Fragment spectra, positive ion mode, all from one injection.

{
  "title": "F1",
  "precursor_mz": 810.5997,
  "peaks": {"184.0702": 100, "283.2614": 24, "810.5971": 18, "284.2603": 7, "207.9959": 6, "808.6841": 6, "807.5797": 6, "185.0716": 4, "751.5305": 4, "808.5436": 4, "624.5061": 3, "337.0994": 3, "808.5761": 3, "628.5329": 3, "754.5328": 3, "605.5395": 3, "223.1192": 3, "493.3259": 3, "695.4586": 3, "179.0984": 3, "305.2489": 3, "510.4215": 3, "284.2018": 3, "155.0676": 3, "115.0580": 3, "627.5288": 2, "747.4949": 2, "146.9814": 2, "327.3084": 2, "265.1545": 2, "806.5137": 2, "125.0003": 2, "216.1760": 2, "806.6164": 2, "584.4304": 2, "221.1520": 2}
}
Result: Ion formula C46H85NO8P+; adduct and structure open. Retention 9.5 min.

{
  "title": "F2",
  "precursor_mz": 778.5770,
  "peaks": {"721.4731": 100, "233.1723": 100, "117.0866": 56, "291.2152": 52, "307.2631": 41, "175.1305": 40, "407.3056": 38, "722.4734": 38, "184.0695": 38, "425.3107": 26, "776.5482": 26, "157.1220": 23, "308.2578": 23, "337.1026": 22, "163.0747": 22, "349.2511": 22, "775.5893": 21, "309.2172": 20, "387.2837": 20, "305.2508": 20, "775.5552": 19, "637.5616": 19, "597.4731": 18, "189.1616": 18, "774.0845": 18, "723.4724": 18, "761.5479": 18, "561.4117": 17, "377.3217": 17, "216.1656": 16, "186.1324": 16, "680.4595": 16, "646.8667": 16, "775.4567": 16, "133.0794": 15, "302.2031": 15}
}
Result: Losses from the precursor: NH3 to 761.5479. Small ions: 157.1220 C9H17O2+. Formula: undetermined. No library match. Retention 9.5 min.

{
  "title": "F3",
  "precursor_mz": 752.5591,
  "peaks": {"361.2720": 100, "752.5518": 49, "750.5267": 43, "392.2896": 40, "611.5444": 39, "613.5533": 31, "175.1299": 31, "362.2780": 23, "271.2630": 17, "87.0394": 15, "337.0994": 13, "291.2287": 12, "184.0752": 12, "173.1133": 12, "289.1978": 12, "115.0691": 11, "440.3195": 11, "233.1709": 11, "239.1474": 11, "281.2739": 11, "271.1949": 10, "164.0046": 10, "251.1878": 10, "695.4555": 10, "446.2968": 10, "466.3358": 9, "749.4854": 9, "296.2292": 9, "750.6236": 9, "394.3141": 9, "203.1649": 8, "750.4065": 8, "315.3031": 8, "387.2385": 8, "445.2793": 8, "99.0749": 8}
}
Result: Ion formula probably C43H79NO7P+. Retention 9.6 min.

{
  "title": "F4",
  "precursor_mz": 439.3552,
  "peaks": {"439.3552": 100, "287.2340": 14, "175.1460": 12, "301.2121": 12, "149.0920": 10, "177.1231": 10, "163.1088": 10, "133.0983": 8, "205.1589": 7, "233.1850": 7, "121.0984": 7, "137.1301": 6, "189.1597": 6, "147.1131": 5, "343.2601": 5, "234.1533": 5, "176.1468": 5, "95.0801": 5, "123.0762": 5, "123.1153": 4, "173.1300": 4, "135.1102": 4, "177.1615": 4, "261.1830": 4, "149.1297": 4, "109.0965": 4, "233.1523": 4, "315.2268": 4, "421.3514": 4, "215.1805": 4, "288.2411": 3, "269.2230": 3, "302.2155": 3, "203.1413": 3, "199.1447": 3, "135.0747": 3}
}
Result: Ion formula C30H47O2+; adduct and structure open. Retention 9.6 min.

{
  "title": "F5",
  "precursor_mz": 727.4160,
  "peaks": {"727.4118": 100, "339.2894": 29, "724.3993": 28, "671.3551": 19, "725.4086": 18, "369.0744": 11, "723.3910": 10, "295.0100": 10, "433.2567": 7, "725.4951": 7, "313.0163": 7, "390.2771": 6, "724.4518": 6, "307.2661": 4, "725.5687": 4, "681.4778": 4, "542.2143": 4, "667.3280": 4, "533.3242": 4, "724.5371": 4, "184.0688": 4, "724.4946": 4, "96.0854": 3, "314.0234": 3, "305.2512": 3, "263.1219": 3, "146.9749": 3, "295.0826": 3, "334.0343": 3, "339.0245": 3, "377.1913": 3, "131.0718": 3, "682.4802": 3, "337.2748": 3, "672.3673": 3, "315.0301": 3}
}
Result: Losses from the precursor: C4H8 to 671.3551. Formula: undetermined. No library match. Retention 9.6 min.

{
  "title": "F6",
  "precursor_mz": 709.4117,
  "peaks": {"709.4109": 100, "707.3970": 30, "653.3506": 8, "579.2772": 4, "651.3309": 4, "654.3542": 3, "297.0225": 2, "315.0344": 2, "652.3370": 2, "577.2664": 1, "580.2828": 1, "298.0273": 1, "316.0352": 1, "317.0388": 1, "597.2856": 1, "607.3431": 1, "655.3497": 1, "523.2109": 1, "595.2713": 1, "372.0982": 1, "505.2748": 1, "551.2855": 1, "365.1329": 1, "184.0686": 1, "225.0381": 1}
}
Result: Losses from the precursor: C4H8 to 653.3506. Tentative formulas, best first: C31H66O15P+, score 0.13. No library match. Retention 9.6 min.

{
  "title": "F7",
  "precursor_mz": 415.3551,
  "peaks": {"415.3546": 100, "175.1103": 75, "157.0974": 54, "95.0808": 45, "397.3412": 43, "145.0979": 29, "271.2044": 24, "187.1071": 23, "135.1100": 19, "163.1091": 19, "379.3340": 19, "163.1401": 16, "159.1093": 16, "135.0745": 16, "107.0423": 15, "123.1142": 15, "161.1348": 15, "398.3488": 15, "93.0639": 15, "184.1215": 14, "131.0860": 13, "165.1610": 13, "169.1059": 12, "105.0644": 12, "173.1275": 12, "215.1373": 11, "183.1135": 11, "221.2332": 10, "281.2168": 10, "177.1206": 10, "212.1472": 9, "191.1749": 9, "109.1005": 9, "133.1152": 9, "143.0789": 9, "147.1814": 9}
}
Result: Ion formula C28H47O2+; adduct and structure open. Some main peaks are unassigned, so the spectrum may be mixed. Retention 9.8 min.

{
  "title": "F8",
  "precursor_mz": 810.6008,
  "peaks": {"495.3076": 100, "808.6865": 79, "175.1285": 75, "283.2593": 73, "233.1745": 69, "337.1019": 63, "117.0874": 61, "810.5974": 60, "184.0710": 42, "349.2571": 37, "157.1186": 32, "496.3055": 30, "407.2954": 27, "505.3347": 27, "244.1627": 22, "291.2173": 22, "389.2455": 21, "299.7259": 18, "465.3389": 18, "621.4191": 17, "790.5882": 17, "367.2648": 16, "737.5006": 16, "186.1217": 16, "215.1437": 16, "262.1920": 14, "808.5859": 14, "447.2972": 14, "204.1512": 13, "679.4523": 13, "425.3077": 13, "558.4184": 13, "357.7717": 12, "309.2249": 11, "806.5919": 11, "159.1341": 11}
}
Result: Ion formula probably C46H85NO8P+. A better scan would help confirm this. Retention 9.8 min.

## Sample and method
Source: Homo sapiens
Mass spectrometer: maXis
Study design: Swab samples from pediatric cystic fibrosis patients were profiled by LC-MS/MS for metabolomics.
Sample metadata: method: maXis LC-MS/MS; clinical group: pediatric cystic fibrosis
Data set: Pediatric CF samples
